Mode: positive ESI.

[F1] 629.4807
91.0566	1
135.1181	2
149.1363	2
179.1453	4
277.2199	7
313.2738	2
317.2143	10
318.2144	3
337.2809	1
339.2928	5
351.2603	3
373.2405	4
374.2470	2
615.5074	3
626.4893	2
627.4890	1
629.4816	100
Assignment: Ion formula probably C37H66NaO6+. A better scan would help confirm this. RT 10.9 min.

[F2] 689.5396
337.2777	1
351.2531	4
353.2712	11	C21H37O4+
355.2816	1	C19H40NaO4+
409.2946	5
410.3123	1
547.4650	1
548.4774	1
686.4853	1
687.5222	7
689.5391	100	C40H74NaO7+ precursor
Assignment: Ion formula probably C40H74NaO7+. RT 10.9 min.

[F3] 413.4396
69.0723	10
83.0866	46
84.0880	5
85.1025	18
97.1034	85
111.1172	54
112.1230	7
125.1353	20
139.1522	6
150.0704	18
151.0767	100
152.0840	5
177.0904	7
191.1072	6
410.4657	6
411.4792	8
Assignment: Ion formula probably C27H57O2+. RT 11.0 min.

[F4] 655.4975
317.2117	13
318.2149	4
319.2198	3
321.2426	3
337.2787	3
339.2916	7	C21H39O3+
343.2284	3	C22H31O3+
373.2357	9
374.2439	4
375.2483	3
376.2487	2
601.5202	6
653.4830	2
655.4971	100	C39H68NaO6+ precursor
Assignment: Ion formula probably C39H68NaO6+. RT 11.0 min.

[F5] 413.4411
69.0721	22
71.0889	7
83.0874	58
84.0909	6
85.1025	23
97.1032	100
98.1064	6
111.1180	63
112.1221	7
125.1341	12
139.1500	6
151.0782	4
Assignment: Small ions: 111.1180 C8H15+, 85.1025 C6H13+. Formula: undetermined. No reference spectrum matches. RT 11.1 min.

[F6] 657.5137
321.2443	13	C20H33O3+
322.2471	3
337.2768	3	C21H37O3+
338.2810	1
339.2868	1	C19H40NaO3+
355.2936	1
377.2715	5	C23H37O4+
378.2714	1
655.4982	1
657.5137	100	C39H70NaO6+ precursor
Assignment: Ion formula probably C39H70NaO6+. RT 11.2 min.

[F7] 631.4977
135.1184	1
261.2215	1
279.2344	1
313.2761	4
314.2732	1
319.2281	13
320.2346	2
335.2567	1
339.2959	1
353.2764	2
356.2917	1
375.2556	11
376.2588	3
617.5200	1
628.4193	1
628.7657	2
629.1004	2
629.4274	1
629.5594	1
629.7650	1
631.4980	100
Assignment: Likely formula C37H68O6 ([M+Na]+, ion C37H68NaO6+). RT 11.2 min.

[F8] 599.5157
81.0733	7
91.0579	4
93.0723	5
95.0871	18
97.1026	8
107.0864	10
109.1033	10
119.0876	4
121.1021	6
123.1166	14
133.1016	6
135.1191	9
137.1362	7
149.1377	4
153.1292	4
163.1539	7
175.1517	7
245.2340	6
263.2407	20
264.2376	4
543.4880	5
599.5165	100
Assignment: Small ions: 133.1016 C10H13+, 121.1021 C9H13+, 107.0864 C8H11+, 97.1026 C7H13+. Formula: undetermined. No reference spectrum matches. RT 11.6 min.

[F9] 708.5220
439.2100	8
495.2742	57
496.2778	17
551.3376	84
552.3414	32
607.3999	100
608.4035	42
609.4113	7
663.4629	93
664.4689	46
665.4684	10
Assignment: Mass differences fit C2H7N to 663.4629. Candidate ion formulas, none certain: C37H75NO9P+ 0.16. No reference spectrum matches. RT 11.8 min.

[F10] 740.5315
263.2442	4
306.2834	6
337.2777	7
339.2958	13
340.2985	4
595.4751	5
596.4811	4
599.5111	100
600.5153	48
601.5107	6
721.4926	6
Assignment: The ion is C41H75NO8P+. RT 11.9 min.

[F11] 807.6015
146.9849	4	C4H4O4P+
184.0771	4	C12H10NO+
523.3301	11	C28H48N2O5P+
525.3488	5	C28H50N2O5P+
531.4188	4
607.5717	3
793.6373	3
805.6353	3
807.6017	100	C46H84N2O7P+ precursor
Assignment: A weak lead: SM 41:6;O3, C46H83N2O7P, [M+H]+. RT 12.3 min.

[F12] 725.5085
93.0701	5	C7H9+
95.0879	9
109.1039	5
123.1193	10
135.1175	8	C10H15+
148.9984	11
161.1318	6	C12H17+
175.1508	8
183.0409	13	C5H12O5P+
243.2140	7
263.2428	8
335.2559	8
337.2750	35	C21H37O3+
338.2823	11
597.4818	43
598.4939	26	C39H66O4+•
599.5042	100	C39H67O4+ (loss of C2H7O4P)
600.5068	58
601.5182	17	C39H69O4+ (loss of C2H5O4P)
723.5026	5
725.5130	12	C41H74O8P+ precursor
Assignment: Likely formula C41H73O8P ([M+H]+, ion C41H74O8P+). RT 12.9 min.
Ranked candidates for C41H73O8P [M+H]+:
0.30 CCCCCC=CCC=CCCCCCCCC(=O)OCC(COP(=O)(O)OCC)OC(=O)CCCCCCCC=CCC=CCCCCC
0.09 CCC=CCC=CCC=CCCCCCCCCCC(=O)OC(COC(=O)CCCCCCCC=CCCCCCC)COP(=O)(O)OCC
0.61 none of these

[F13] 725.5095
148.9976	13
183.0435	12
201.0525	6	C5H14O6P+
263.2376	14	C18H31O+
264.2441	5
337.2775	20
338.2801	4
341.3031	4
597.4880	32
598.4940	11
599.5029	100	C39H67O4+ (loss of C2H7O4P)
600.5062	44
601.5126	13
602.5149	6
722.4819	5
725.5041	5
Assignment: Likely formula C41H73O8P ([M+H]+, ion C41H74O8P+). RT 12.9 min.
Ranked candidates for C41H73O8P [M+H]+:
0.30 CCCCCC=CCC=CCCCCCCCC(=O)OCC(COP(=O)(O)OCC)OC(=O)CCCCCCCC=CCC=CCCCCC
0.09 CCC=CCC=CCC=CCCCCCCCCCC(=O)OC(COC(=O)CCCCCCCC=CCCCCCC)COP(=O)(O)OCC
0.61 none of these

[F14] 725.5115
123.1172	4	C9H15+
148.9993	7	C4H6O4P+
183.0419	11	C5H12O5P+
263.2371	13	C18H31O+
337.2756	16	C21H37O3+
338.2787	5
597.4902	14
598.4923	5
599.5044	100	C39H67O4+ (loss of C2H7O4P)
600.5078	44
601.5122	10
725.5063	5	C41H74O8P+ precursor
Assignment: Likely formula C41H73O8P ([M+H]+, ion C41H74O8P+). RT 13.0 min.
Ranked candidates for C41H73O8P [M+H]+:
0.30 CCCCCC=CCC=CCCCCCCCC(=O)OCC(COP(=O)(O)OCC)OC(=O)CCCCCCCC=CCC=CCCCCC
0.09 CCC=CCC=CCC=CCCCCCCCCCC(=O)OC(COC(=O)CCCCCCCC=CCCCCCC)COP(=O)(O)OCC
0.61 none of these

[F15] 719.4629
95.0859	11	C7H11+
120.9662	16
148.9971	37	C2H7NaO4P+
183.0449	8	C12H7O2+
263.2373	15
337.2742	20
439.2209	8	C21H37NaO6P+
547.4758	13	C35H63O4+ (loss of C4H6NaO4P)
573.4891	29
574.4901	7
575.5001	13
595.4705	28	C37H64NaO4+ (loss of C2H5O4P)
596.4716	9
597.4867	44	C37H66NaO4+ (loss of C2H3O4P)
598.4909	12
599.5023	83	C37H68NaO4+ (loss of C2HO4P)
600.5106	34
601.5128	7
621.4843	100	C39H66NaO4+ (loss of H3PO4)
622.4936	32	C39H67NaO4+•
623.4884	8
719.4620	53	C39H69NaO8P+ precursor
Assignment: Likely formula C39H69O8P ([M+Na]+, ion C39H69NaO8P+). Class: Glycerophospholipids. RT 13.0 min.

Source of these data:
Source given for the study: food metagenome
Instrument: maXis
Material: Pine_nuts_Pignolias
Setting: solid material, frozen
Food category: food_source_plant
Method: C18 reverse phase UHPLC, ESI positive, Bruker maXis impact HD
Extract: ethanol-water (19:1)
Project: GFOP - Food - Beverage - Data set 1
Accession: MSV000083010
